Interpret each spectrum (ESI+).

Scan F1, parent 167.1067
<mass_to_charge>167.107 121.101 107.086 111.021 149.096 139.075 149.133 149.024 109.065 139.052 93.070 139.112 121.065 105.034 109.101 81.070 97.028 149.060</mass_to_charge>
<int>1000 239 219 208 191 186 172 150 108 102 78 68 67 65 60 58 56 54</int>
Likely formula C10H14O2 ([M+H]+, ion C10H15O2+). Eluted at 1303 s.
Peak assignments: m/z 167.107 precursor | m/z 149.096 C10H13O+ loss of H2O | m/z 139.112 C9H15O+ loss of CO | m/z 139.075 C8H11O2+ loss of C2H4 | m/z 121.101 C9H13+ loss of CH2O2 | m/z 121.065 C8H9O+ loss of C2H6O | m/z 109.101 C8H13+ loss of C2H2O2 | m/z 109.065 C7H9O+ loss of C3H6O | m/z 107.086 C8H11+ loss of C2H4O2 | m/z 105.034 C7H5O+ loss of C3H10O | m/z 97.028 C5H5O2+ loss of C5H10 | m/z 93.070 C7H9+ loss of C3H6O2 | m/z 81.070 C6H9+ loss of C4H6O2

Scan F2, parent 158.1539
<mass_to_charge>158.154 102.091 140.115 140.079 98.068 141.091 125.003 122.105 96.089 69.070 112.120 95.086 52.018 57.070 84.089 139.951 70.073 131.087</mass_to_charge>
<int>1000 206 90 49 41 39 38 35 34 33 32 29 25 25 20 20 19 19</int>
Ion formula probably C9H20NO+. Eluted at 1279 s.

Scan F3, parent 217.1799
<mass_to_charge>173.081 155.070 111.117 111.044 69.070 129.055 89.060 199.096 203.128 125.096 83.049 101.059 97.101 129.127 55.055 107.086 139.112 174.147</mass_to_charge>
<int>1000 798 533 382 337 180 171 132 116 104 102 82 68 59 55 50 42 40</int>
Likely formula C12H24O3 ([M+H]+, ion C12H25O3+). Eluted at 1308 s.

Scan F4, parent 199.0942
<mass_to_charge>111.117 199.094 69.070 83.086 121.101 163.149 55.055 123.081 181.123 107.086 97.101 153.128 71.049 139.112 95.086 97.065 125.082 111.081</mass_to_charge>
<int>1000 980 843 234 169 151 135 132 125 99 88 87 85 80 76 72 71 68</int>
Ion formula probably C8H16NaO4+. Eluted at 1311 s.
Peak assignments: m/z 199.094 precursor | m/z 123.081 C8H11O+ loss of H5NaO3 | m/z 111.081 C7H11O+ loss of CH5NaO3 | m/z 107.086 C8H11+ loss of H5NaO4 | m/z 97.101 C7H13+ loss of CH3NaO4 | m/z 97.065 C6H9O+ loss of C2H7NaO3 | m/z 95.086 C7H11+ loss of CH5NaO4 | m/z 83.086 C6H11+ loss of C2H5NaO4 | m/z 71.049 C4H7O+ loss of C4H9NaO3 | m/z 69.070 C5H9+ loss of C3H7NaO4 | m/z 55.055 C4H7+ loss of C4H9NaO4

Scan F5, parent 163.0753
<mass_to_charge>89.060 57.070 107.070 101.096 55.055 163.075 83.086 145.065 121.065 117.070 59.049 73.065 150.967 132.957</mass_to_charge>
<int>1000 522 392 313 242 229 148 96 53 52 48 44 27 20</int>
The ion is C10H11O2+. Eluted at 1279 s.

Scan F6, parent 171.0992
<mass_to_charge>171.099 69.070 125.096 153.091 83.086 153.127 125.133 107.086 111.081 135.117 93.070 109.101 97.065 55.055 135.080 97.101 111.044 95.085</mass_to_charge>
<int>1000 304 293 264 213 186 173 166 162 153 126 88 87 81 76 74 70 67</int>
Low-mass fragments fit 111.044 C6H7O2+, 97.065 C6H9O+. No formula scored well. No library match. Eluted at 1283 s.

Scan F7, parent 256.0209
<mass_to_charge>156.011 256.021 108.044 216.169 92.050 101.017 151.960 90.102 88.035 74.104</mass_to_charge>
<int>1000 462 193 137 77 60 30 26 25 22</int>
Tentatively Sulfathiazole, Nc1ccc(S(=O)(=O)Nc2nccs2)cc1 (C9H9N3O2S2, [M+H]+). Class: Benzene and substituted derivatives. Eluted at 1318 s.
Chance of each structure for C9H9N3O2S2 [M+H]+: Sulfathiazole, Nc1ccc(S(=O)(=O)Nc2nccs2)cc1 67% | other 33%
Peak assignments: m/z 256.021 precursor | m/z 156.011 C6H6NO2S+ loss of C3H4N2S | m/z 108.044 C6H6NO+ loss of C3H4N2OS2 | m/z 101.017 C3H5N2S+ loss of C6H5NO2S | m/z 92.050 C6H6N+ loss of C3H4N2O2S2

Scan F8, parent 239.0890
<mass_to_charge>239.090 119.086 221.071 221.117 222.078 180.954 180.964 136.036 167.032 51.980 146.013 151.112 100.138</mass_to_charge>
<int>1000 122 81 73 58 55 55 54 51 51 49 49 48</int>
The ion is C10H16NaO5+. Another ion of the same compound would help confirm this. Eluted at 1316 s.

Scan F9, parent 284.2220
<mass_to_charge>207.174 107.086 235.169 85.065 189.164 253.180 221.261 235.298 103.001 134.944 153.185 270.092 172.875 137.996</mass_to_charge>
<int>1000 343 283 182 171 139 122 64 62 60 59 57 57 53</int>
Ion formula probably C16H30NO3+. Another ion of the same compound would help confirm this. Eluted at 1294 s.
Peak assignments: m/z 253.180 C15H25O3+ loss of CH5N | m/z 235.169 C15H23O2+ loss of CH7NO | m/z 207.174 C14H23O+ loss of C2H7NO2 | m/z 189.164 C14H21+ loss of C2H9NO3 | m/z 107.086 C8H11+ loss of C8H19NO3 | m/z 85.065 C5H9O+ loss of C11H21NO2

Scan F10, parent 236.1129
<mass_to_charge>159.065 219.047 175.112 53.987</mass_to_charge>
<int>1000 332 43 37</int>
[M+NH4]+ of C9H14O6; a weak lead is triacetin, CC(=O)OCC(COC(C)=O)OC(C)=O or something close to it. Eluted at 1317 s.
Chance of each structure for C9H14O6 [M+NH4]+: triacetin, CC(=O)OCC(COC(C)=O)OC(C)=O 41% | other 59%
Peak assignments: m/z 159.065 C7H11O4+ loss of C2H7NO2

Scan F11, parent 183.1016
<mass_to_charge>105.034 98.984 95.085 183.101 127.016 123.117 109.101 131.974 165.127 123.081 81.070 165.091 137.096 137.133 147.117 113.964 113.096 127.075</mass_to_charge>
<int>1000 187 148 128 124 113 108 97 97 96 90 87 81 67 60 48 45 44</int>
Likely formula C10H14O3 ([M+H]+, ion C10H15O3+). Eluted at 1292 s.
Peak assignments: m/z 183.101 precursor | m/z 165.091 C10H13O2+ loss of H2O | m/z 137.096 C9H13O+ loss of CH2O2 | m/z 127.075 C7H11O2+ loss of C3H4O | m/z 123.081 C8H11O+ loss of C2H4O2 | m/z 113.096 C7H13O+ loss of C3H2O2 | m/z 109.101 C8H13+ loss of C2H2O3 | m/z 105.034 C7H5O+ loss of C3H10O2 | m/z 95.085 C7H11+ loss of C3H4O3 | m/z 81.070 C6H9+ loss of C4H6O3

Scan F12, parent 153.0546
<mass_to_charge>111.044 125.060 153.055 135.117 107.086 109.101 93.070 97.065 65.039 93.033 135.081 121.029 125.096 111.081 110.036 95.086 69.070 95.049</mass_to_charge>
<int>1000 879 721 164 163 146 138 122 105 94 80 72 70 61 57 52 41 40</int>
Likely formula C8H8O3 ([M+H]+, ion C8H9O3+). Eluted at 1280 s.
Peak assignments: m/z 153.055 precursor | m/z 125.060 C7H9O2+ loss of CO | m/z 121.029 C7H5O2+ loss of CH4O | m/z 111.044 C6H7O2+ loss of C2H2O | m/z 97.065 C6H9O+ loss of C2O2 | m/z 93.033 C6H5O+ loss of C2H4O2 | m/z 69.070 C5H9+ loss of C3O3 | m/z 65.039 C5H5+ loss of C3H4O3

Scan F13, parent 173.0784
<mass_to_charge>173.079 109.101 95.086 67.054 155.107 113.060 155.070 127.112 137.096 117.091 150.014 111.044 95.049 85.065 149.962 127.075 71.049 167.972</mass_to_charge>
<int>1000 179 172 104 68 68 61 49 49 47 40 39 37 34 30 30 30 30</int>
Likely formula C6H14O4 ([M+Na]+, ion C6H14NaO4+). Eluted at 1276 s.

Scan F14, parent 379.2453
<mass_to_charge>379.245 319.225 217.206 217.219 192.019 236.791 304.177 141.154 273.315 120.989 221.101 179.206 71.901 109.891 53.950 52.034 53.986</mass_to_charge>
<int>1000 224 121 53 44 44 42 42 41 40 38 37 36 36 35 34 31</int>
The ion is C20H36NaO5+. Another ion of the same compound would help confirm this. Eluted at 1287 s.

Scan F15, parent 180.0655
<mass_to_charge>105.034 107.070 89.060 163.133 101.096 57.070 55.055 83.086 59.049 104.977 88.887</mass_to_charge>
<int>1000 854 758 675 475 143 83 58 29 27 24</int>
The ion is C9H10NO3+. Some main peaks are unassigned, so the spectrum may be mixed. Eluted at 1281 s.

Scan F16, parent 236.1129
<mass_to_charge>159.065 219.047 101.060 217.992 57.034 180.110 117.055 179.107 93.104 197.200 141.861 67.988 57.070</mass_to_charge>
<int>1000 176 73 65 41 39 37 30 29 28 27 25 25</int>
[M+NH4]+ of C9H14O6, probably triacetin, CC(=O)OCC(COC(C)=O)OC(C)=O. Eluted at 1275 s.
Chance of each structure for C9H14O6 [M+NH4]+: triacetin, CC(=O)OCC(COC(C)=O)OC(C)=O 78% | 1,1-diacetyloxypropan-2-yl acetate, CC(=O)OC(C)C(OC(C)=O)OC(C)=O 8% | other 14%
Peak assignments: m/z 159.065 C7H11O4+ loss of C2H7NO2 | m/z 101.060 C5H9O2+ loss of C4H9NO4 | m/z 57.034 C3H5O+ loss of C6H13NO5

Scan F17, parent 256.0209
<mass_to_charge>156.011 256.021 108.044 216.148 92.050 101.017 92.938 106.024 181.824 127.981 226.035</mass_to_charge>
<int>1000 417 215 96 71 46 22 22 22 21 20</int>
Tentatively Sulfathiazole, Nc1ccc(S(=O)(=O)Nc2nccs2)cc1 (C9H9N3O2S2, [M+H]+). Class: Benzene and substituted derivatives. Eluted at 1275 s.
Chance of each structure for C9H9N3O2S2 [M+H]+: Sulfathiazole, Nc1ccc(S(=O)(=O)Nc2nccs2)cc1 67% | other 33%
Peak assignments: m/z 256.021 precursor | m/z 156.011 C6H6NO2S+ loss of C3H4N2S | m/z 108.044 C6H6NO+ loss of C3H4N2OS2 | m/z 101.017 C3H5N2S+ loss of C6H5NO2S | m/z 92.050 C6H6N+ loss of C3H4N2O2S2

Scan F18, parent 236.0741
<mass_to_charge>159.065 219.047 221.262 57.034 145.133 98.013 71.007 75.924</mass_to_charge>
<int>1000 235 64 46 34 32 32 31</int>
Ion formula probably C12H14NO2S+. Another ion of the same compound would help confirm this. Some main peaks are unassigned, so the spectrum may be mixed. Eluted at 1311 s.

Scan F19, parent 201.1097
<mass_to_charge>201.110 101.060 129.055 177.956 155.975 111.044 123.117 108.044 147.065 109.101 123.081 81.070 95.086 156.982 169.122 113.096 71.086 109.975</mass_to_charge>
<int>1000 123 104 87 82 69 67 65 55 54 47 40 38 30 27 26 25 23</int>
Possibly a dimer of the ion at 101.060. Low-mass fragments fit 129.055 C6H9O3+, 71.086 C5H11+. No formula scored well. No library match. Eluted at 1280 s.

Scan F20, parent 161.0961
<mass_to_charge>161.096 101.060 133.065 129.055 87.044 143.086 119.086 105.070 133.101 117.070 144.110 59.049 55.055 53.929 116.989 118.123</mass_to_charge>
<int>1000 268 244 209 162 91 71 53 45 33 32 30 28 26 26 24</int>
The ion is C11H13O+. Eluted at 1276 s.

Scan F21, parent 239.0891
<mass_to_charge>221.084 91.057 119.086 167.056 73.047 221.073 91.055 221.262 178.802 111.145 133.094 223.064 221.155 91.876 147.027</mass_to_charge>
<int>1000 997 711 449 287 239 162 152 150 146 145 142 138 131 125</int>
Reads as metal adduct ion. Eluted at 1295 s.

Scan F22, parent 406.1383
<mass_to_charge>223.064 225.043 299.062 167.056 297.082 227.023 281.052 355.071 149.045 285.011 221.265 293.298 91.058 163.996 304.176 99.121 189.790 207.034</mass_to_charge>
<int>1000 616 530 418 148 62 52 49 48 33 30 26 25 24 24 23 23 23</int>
Reads as siloxane background ion. Eluted at 1318 s.

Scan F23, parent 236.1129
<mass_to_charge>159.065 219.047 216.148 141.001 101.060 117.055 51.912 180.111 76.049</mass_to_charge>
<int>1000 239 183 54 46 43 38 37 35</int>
[M+NH4]+ of C9H14O6, probably triacetin, CC(=O)OCC(COC(C)=O)OC(C)=O. Eluted at 1296 s.
Chance of each structure for C9H14O6 [M+NH4]+: triacetin, CC(=O)OCC(COC(C)=O)OC(C)=O 78% | 1,1-diacetyloxypropan-2-yl acetate, CC(=O)OC(C)C(OC(C)=O)OC(C)=O 8% | other 14%
Peak assignments: m/z 159.065 C7H11O4+ loss of C2H7NO2 | m/z 117.055 C5H9O3+ loss of C4H9NO3 | m/z 101.060 C5H9O2+ loss of C4H9NO4

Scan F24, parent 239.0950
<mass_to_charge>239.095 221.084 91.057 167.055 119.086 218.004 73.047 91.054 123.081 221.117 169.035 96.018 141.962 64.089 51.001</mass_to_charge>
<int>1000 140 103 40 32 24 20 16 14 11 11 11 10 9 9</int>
Reads as siloxane background ion. Eluted at 1296 s.

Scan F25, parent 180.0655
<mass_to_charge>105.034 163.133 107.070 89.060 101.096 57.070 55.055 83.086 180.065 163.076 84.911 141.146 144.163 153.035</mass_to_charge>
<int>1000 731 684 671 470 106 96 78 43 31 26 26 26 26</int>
The ion is C9H10NO3+. Some main peaks are unassigned, so the spectrum may be mixed. Eluted at 1316 s.

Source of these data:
Mass spectrometer: Q Exactive HF
Preparation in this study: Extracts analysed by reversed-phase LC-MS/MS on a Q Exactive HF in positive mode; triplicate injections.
Sample metadata: run type: pooled QC; method: positive mode LC-MS/MS, Q Exactive HF
Data set: DOM Interlab-LCMS 2021 - Lab24
